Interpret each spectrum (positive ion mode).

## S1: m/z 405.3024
# S (> 50 %)
371.2570 [C24H35O3+ (CH6O lost)], 369.2792 [C25H37O2+ (2 H2O lost)], 353.2470 [C24H33O2+ (CH8O2 lost)], 159.1166 [C12H15+]
# M (10–50 %)
370.2826, 335.2369 [C24H31O+ (CH10O3 lost)], 213.1639 [C16H21+], 199.1482 [C15H19+], 161.1324 [C12H17+], 149.0962 [C10H13O+], 147.1169 [C11H15+], 145.1013 [C11H13+], 135.1169 [C10H15+], 133.1013 [C10H13+], 121.1012 [C9H13+], 109.1011 [C8H13+], 95.0854 [C7H11+], 81.0700 [C6H9+]
-> Ion C25H41O4+, likely [M+H]+ of C25H40O4; structure open. Observed at 281 s.
Chance of each structure for C25H40O4 [M+H]+: COC(=O)CCC(C)C1CCC2C3C(O)CC4=CC(O)CCC4(C)C3CCC12C 0.07; COC(=O)CCC(C)C1CCC2C3CCC4CC(O)CCC4(C)C34OC4CC12C 0.05; something else 0.88

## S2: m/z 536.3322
# S (> 50 %)
184.0734 [C5H15NO4P+]
# M (10–50 %)
104.1069 [C5H14NO+], 86.0965 [C5H12N+]
# W (≤ 10 %)
536.3378 [C26H51NO8P+ precursor], 185.0769, 124.9999 [C2H6O4P+]
-> A weak lead: LPC 18:2;O, C26H50NO8P, [M+H]+. Observed at 281 s.

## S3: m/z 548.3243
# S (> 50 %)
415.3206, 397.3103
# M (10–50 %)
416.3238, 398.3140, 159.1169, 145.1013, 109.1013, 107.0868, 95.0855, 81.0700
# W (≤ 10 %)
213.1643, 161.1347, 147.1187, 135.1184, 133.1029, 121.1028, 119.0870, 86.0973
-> Ion C27H50NO8S+, likely [M+NH4]+ of C27H46O8S; structure open. Observed at 282 s.

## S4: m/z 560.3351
# S (> 50 %)
184.0734 [C5H15NO4P+], 104.1069 [C5H14NO+]
# M (10–50 %)
130.0500 [C5H8NO3+], 86.0964 [C5H12N+], 85.0284 [C4H5O2+], 60.0811 [C3H10N+]
# W (≤ 10 %)
544.3412, 542.3332, 337.2361 [C20H33O4+], 125.0015, 123.1184, 122.0284, 109.1024, 103.0400 [C4H7O3+], 95.0864 [C7H11+], 81.0700 [C6H9+], 69.0707 [C5H9+], 67.0550 [C5H7+]
-> Ion C28H51NO8P+, likely [M+H]+ of C28H50NO8P; structure open. Class: Glycerophospholipids. This scan alone may not settle the call. Observed at 282 s.

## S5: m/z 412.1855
# S (> 50 %)
394.1761 [C22H24N3O4+ (H2O lost)]
# M (10–50 %)
395.2941, 395.1794, 358.2818, 348.1700 [C21H22N3O2+ (CH2O2 + H2O lost)], 320.1725, 319.1673, 95.0855 [C7H11+]
# W (≤ 10 %)
304.1436 [C19H18N3O+], 278.1278 [C17H16N3O+], 159.1168 [C12H15+], 147.1171 [C11H15+], 145.0762 [C9H9N2+], 121.1013 [C9H13+], 109.1025, 107.0856 [C8H11+], 85.0285 [C4H5O2+], 81.0699 [C6H9+]
-> Ion C22H26N3O5+, likely [M+H]+ of C22H25N3O5; structure open. Observed at 283 s.

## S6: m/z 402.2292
# S (> 50 %)
277.2155 [C18H29O2+], 126.0221 [C2H8NO3S+]
# M (10–50 %)
402.2308 [C20H36NO5S+ precursor], 367.2997, 278.2191, 175.1482 [C13H19+], 149.1325 [C11H17+], 147.1170 [C11H15+], 135.1170 [C10H15+], 133.1014 [C10H13+], 121.1013 [C9H13+], 119.0856 [C9H11+], 109.1012 [C8H13+], 107.0856 [C8H11+], 95.0855 [C7H11+], 93.0699 [C7H9+], 81.0700 [C6H9+], 67.0545 [C5H7+]
-> A weak lead: FA 18:3;O amide of taurine, C20H35NO5S, [M+H]+. Observed at 284 s.

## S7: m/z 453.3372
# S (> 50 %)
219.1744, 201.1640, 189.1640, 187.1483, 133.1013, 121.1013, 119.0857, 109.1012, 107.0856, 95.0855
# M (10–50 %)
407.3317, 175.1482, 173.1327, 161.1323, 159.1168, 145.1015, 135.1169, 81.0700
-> Losses from the precursor: CH2O2 to 407.3317. Low-mass fragments fit 173.1327 C13H17+, 161.1323 C12H17+, 159.1168 C12H15+, 145.1015 C11H13+, 135.1169 C10H15+, 133.1013 C10H13+, 121.1013 C9H13+, 119.0857 C9H11+, 109.1012 C8H13+, 107.0856 C8H11+, 95.0855 C7H11+, 81.0700 C6H9+. No confident formula. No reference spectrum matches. Observed at 284 s.

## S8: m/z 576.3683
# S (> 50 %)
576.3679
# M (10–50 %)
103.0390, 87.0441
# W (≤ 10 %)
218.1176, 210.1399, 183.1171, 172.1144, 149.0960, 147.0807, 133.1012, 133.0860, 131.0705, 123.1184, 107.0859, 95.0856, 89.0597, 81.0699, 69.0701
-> Low-mass fragments fit 133.1012 C10H13+, 107.0859 C8H11+, 103.0390 C4H7O3+, 95.0856 C7H11+, 89.0597 C4H9O2+, 87.0441 C4H7O2+, 81.0699 C6H9+, 69.0701 C5H9+. No confident formula. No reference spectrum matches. Observed at 285 s.

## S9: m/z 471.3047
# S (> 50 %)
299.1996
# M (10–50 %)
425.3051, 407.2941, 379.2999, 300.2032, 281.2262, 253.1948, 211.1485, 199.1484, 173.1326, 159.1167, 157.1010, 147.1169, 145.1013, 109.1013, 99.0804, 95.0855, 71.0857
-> Low-mass fragments fit 173.1326 C13H17+, 159.1167 C12H15+, 157.1010 C12H13+, 147.1169 C11H15+, 145.1013 C11H13+, 109.1013 C8H13+, 95.0855 C7H11+, 71.0857 C5H11+. No confident formula. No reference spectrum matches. Observed at 286 s.

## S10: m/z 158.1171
# S (> 50 %)
112.1121 [C7H14N+ (CH2O2 lost)]
# M (10–50 %)
158.1175 [C8H16NO2+ precursor], 153.9560, 146.9615, 135.9474, 128.9507, 125.0041, 102.0550 [C4H8NO2+ (C4H8 lost)], 86.0965 [C5H12N+ (C3H4O2 lost)], 70.0654 [C4H8N+ (C4H8O2 lost)], 69.0702 [C5H9+ (C3H7NO2 lost)], 56.0499 [C3H6N+], 55.9348
# W (≤ 10 %)
130.1229 [C7H16NO+ (CO lost)], 113.9638, 113.1167, 112.0757 [C6H10NO+ (C2H6O lost)], 72.0811 [C4H10N+ (C4H6O2 lost)]
-> Ion C8H16NO2+, likely [M+H]+ of C8H15NO2; structure open. Observed at 286 s.

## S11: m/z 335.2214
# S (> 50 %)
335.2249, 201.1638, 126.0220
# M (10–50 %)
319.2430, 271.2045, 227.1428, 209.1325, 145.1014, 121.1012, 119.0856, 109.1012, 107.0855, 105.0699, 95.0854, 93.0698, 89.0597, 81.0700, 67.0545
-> Losses from the precursor: CH2O2 + H2O to 271.2045. Low-mass fragments fit 145.1014 C11H13+, 121.1012 C9H13+, 119.0856 C9H11+, 109.1012 C8H13+, 107.0855 C8H11+, 105.0699 C8H9+, 95.0854 C7H11+, 93.0698 C7H9+, 89.0597 C4H9O2+, 81.0700 C6H9+, 67.0545 C5H7+. No confident formula. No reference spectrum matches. Observed at 286 s.

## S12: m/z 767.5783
# S (> 50 %)
357.2785 [C24H37O2+]
# M (10–50 %)
377.2305 [C22H33O5+], 374.2766, 373.2735 [C24H37O3+], 358.2820, 355.2636 [C24H35O2+], 339.2675 [C24H35O+], 309.2566 [C23H33+], 161.1346, 149.1326 [C11H17+], 147.1170 [C11H15+], 135.1169 [C10H15+]
# W (≤ 10 %)
356.2664, 310.2598, 145.1011 [C11H13+], 121.1027, 109.1013 [C8H13+], 95.0855 [C7H11+]
-> [M+H]+ of C48H78O7; a weak lead is CC(CCC(=O)OC1CCC2(C)C(C1)CC(O)C1C2CCC2(C)C(C(C)CCC(=O)O)CCC12)C1CCC2C3C(O)CC4CC(O)CCC4(C)C3CCC12C or something close to it. Observed at 287 s.
Chance of each structure for C48H78O7 [M+H]+: CC(CCC(=O)OC1CCC2(C)C(C1)CC(O)C1C2CCC2(C)C(C(C)CCC(=O)O)CCC12)C1CCC2C3C(O)CC4CC(O)CCC4(C)C3CCC12C 0.15; CC(CCC(=O)OC1CCC2(C)C(CCC3C2CC(O)C2(C)C(C(C)CCC(=O)O)CCC32)C1)C1CCC2C3CCC4CC(O)CCC4(C)C3CC(O)C12C 0.05; something else 0.80

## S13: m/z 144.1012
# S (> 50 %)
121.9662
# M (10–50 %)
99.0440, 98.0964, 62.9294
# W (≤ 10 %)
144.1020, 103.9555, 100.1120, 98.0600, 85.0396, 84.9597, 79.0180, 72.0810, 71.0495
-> Composition C7H14NO2+; not identified further. Some main peaks are unassigned, so the spectrum may be mixed. Observed at 287 s.

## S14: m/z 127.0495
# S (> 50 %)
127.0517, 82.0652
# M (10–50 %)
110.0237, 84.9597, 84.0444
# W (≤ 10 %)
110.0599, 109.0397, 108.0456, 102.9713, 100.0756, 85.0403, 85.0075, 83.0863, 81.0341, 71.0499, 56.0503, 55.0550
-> Composition C5H7N2O2+; not identified further. Observed at 288 s.

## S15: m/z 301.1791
# S (> 50 %)
301.1797 [C19H25O3+ precursor], 257.1894 [C18H25O+ (CO2 lost)], 131.0856 [C10H11+], 109.1012 [C8H13+]
# M (10–50 %)
256.1771, 255.1738 [C18H23O+ (CH2O2 lost)], 239.1792 [C18H23+ (CH2O3 lost)], 149.0961 [C10H13O+], 147.1169 [C11H15+], 143.0857 [C11H11+], 133.1012 [C10H13+], 123.0805 [C8H11O+], 117.0699 [C9H9+], 107.0855 [C8H11+], 95.0854 [C7H11+], 81.0699 [C6H9+]
# W (≤ 10 %)
147.0804 [C10H11O+], 105.0698 [C8H9+]
-> Composition C19H25O3+; not identified further. This scan alone may not settle the call. Observed at 290 s.

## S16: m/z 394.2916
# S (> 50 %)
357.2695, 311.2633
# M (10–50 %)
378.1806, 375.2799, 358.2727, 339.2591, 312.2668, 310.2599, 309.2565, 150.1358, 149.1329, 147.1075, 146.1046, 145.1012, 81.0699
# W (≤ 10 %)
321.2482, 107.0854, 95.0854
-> Low-mass fragments fit 149.1329 C11H17+, 145.1012 C11H13+, 107.0854 C8H11+, 95.0854 C7H11+, 81.0699 C6H9+. No confident formula. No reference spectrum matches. Observed at 290 s.

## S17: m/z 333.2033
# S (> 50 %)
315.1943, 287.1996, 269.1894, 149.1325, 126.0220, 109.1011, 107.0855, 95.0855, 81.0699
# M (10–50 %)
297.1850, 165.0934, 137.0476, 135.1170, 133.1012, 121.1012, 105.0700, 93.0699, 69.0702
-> Losses from the precursor: H2O to 315.1943, CH2O2 to 287.1996. Low-mass fragments fit 149.1325 C11H17+, 135.1170 C10H15+, 133.1012 C10H13+, 121.1012 C9H13+, 109.1011 C8H13+, 107.0855 C8H11+, 105.0700 C8H9+, 95.0855 C7H11+, 93.0699 C7H9+, 81.0699 C6H9+, 69.0702 C5H9+. Candidate ion formulas, none certain: C18H30NaO4+ (score 0.43, explains 81%). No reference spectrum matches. Observed at 292 s.

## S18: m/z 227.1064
# S (> 50 %)
227.1065 [C15H15O2+ precursor]
# M (10–50 %)
167.0854 [C13H11+ (C2H4O2 lost)], 149.0597 [C9H9O2+ (C6H6 lost)], 121.0648 [C8H9O+], 117.0699 [C9H9+], 91.0541 [C7H7+]
# W (≤ 10 %)
212.0831 [C14H12O2+•], 195.0804 [C14H11O+ (CH4O lost)], 194.0727 [C14H10O+•], 143.0856 [C11H11+ (C4H4O2 lost)], 135.0441 [C8H7O2+ (C7H8 lost)], 131.0856 [C10H11+ (C5H4O2 lost)], 129.0699 [C10H9+ (C5H6O2 lost)], 123.0441 [C7H7O2+], 118.0732, 105.0698 [C8H9+], 103.0542 [C8H7+], 97.0284 [C5H5O2+]
-> [M+H]+ of C15H14O2; best candidate, uncertain: Pinosylvin methyl ether, COc1cc(O)cc(C=Cc2ccccc2)c1. Observed at 293 s.
Chance of each structure for C15H14O2 [M+H]+: Pinosylvin methyl ether, COc1cc(O)cc(C=Cc2ccccc2)c1 0.65; C=C1C(OC)=CC(=O)C1C=Cc1ccccc1 0.04; 5-methoxy-2-[(E)-2-phenylethenyl]phenol, COc1ccc(C=Cc2ccccc2)c(O)c1 0.03; something else 0.28

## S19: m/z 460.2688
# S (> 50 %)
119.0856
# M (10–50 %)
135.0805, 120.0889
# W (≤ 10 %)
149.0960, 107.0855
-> Low-mass fragments fit 119.0856 C9H11+. No confident formula. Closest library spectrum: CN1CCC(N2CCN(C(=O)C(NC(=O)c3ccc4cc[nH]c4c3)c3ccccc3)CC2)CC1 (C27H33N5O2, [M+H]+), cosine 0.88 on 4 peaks; too weak to name it. Observed at 294 s.

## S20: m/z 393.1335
# S (> 50 %)
299.0905 [C17H15O5+ (C6H6O lost)], 287.0907 [C16H15O5+], 197.0448 [C9H9O5+], 179.0339 [C9H7O4+]
# M (10–50 %)
301.1061 [C17H17O5+ (C6H4O lost)], 300.0938, 288.0939, 198.0482, 195.0656 [C10H11O4+], 180.0373, 167.0339 [C8H7O4+], 107.0492 [C7H7O+], 85.0284 [C4H5O2+]
# W (≤ 10 %)
356.2662, 205.0498 [C11H9O4+], 153.0547 [C8H9O3+], 149.0234 [C8H5O3+], 147.0442 [C9H7O2+]
-> [M+H]+ of C23H20O6; a weak lead is methylphelligrin A, COc1cc2c(c(O)c1Cc1ccccc1O)C(=O)CC(c1ccc(O)cc1)O2 or something close to it. Class: Diarylheptanoids. Observed at 295 s.
Chance of each structure for C23H20O6 [M+H]+: COc1cc(O)c(Cc2ccccc2O)c(O)c1C(=O)C=Cc1ccc(O)cc1 0.17; methylphelligrin A, COc1cc2c(c(O)c1Cc1ccccc1O)C(=O)CC(c1ccc(O)cc1)O2 0.14; Methylphelligrin B, COc1cc(O)c2c(c1Cc1ccccc1O)OC(c1ccc(O)cc1)CC2=O 0.11; COc1cc(O)c(Cc2ccccc2O)c2c1C(=O)CC(c1ccc(O)cc1)O2 (in silico) 0.10; something else 0.48

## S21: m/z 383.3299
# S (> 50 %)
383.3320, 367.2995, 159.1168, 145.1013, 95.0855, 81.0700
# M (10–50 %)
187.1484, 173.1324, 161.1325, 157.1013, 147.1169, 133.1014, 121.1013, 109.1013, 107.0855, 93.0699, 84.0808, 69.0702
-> Low-mass fragments fit 173.1324 C13H17+, 161.1325 C12H17+, 159.1168 C12H15+, 157.1013 C12H13+, 147.1169 C11H15+, 145.1013 C11H13+, 133.1014 C10H13+, 121.1013 C9H13+, 109.1013 C8H13+, 107.0855 C8H11+, 95.0855 C7H11+, 93.0699 C7H9+, 84.0808 C5H10N+, 81.0700 C6H9+, 69.0702 C5H9+. No confident formula. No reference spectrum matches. Observed at 296 s.

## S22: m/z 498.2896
# S (> 50 %)
165.0910 [C10H13O2+]
# M (10–50 %)
346.2045 [C17H32NO4S+], 166.0949, 126.0221 [C2H8NO3S+], 87.0441 [C4H7O2+]
# W (≤ 10 %)
462.2663 [C26H40NO4S+ (2 H2O lost)], 337.2518 [C24H33O+], 184.0762 [C12H10NO+], 149.0962 [C10H13O+], 123.1169 [C9H15+], 109.1014 [C8H13+], 95.0855 [C7H11+], 81.0700 [C6H9+]
-> Ion C26H44NO6S+, likely [M+H]+ of C26H43NO6S; structure open. Observed at 296 s.
Chance of each structure for C26H43NO6S [M+H]+: Cc1c(C)c2c(c(C)c1O)CCC(C)(CCCC(C)CCCC(C)C(=O)NCCS(=O)(=O)O)O2 (in silico) 0.15; something else 0.85

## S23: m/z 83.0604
# S (> 50 %)
83.0605 [C4H7N2+ precursor], 56.0499 [C3H6N+ (HCN lost)]
# M (10–50 %)
71.0292, 60.9585, 56.9652, 55.0546
# W (≤ 10 %)
80.0350
-> [M+H]+ of C4H6N2; best candidate, uncertain: Fomepizole, Cc1cn[nH]c1. Observed at 297 s.
Chance of each structure for C4H6N2 [M+H]+: Fomepizole, Cc1cn[nH]c1 0.65; 4-methylimidazole, Cc1cnc[nH]1 0.07; something else 0.28

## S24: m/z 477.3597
# S (> 50 %)
165.0910 [C10H13O2+], 149.0961 [C10H13O+]
# M (10–50 %)
205.1227 [C13H17O2+], 166.0945, 123.1170 [C9H15+], 121.1012 [C9H13+], 109.1012 [C8H13+], 107.0855 [C8H11+], 95.0855 [C7H11+], 81.0700 [C6H9+]
# W (≤ 10 %)
203.1073 [C13H15O2+], 149.1325 [C11H17+], 135.1170 [C10H15+], 133.1014 [C10H13+], 104.1070, 93.0699 [C7H9+], 83.0856 [C6H11+], 69.0701 [C5H9+]
-> Ion C29H49O5+, likely [M+H]+ of C29H48O5; structure open. Observed at 298 s.
Chance of each structure for C29H48O5 [M+H]+: CC1=C(C)C(=O)C(CCC(C)(O)CCCC(C)CCCC(C)CCCC(C)C(=O)O)=C(C)C1=O 0.12; Cc1c(C)c2c(c(C)c1O)CCC(C)(CCCC(C)CCCC(C)(O)CCCC(C)C(=O)O)O2 (in silico) 0.09; Cc1c(C)c2c(c(C)c1O)C=CC(C)(CCCC(CO)CCCC(CO)CCCC(C)CO)O2 0.04; something else 0.75

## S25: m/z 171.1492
# S (> 50 %)
171.1492 [C9H19N2O+ precursor], 89.0710 [C3H9N2O+ (C6H10 lost)], 72.0446 [C3H6NO+ (C6H13N lost)]
# M (10–50 %)
86.0965 [C5H12N+ (C4H7NO lost)], 83.0856 [C6H11+ (C3H8N2O lost)], 55.0547 [C4H7+]
# W (≤ 10 %)
131.0871, 125.0978, 109.1014 [C8H13+ (CH6N2O lost)], 107.0866 [C8H11+ (CH8N2O lost)], 97.1020 [C7H13+ (C2H6N2O lost)], 90.0751, 81.0708 [C6H9+ (C3H10N2O lost)], 69.0707 [C5H9+], 67.0551 [C5H7+]
-> [M+H]+ of C9H18N2O; best candidate, uncertain: 3-Cyclohexyl-1,1-dimethylurea, CN(C)C(=O)NC1CCCCC1. Observed at 299 s.
Chance of each structure for C9H18N2O [M+H]+: 3-Cyclohexyl-1,1-dimethylurea, CN(C)C(=O)NC1CCCCC1 0.63; something else 0.37

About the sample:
Species: Mus musculus
Mass spectrometer: Q-Exactive
Study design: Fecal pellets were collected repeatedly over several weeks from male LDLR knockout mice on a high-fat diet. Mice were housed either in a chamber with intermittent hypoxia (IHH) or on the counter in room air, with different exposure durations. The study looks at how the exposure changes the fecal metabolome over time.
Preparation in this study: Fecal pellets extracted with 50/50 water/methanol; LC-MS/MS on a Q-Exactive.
Genotype: LDLR knockout
Extract: 50/50 water/methanol
Latitude and longitude as deposited: 32.84 N, 117.26 W
Setting: On counter
Time: collection 13
Treatment: room air control
Dose: 6 weeks
Medium: high-fat diet
Cage: 8
Material: feces
Data set: Mouse Fecal Metabolites
MassIVE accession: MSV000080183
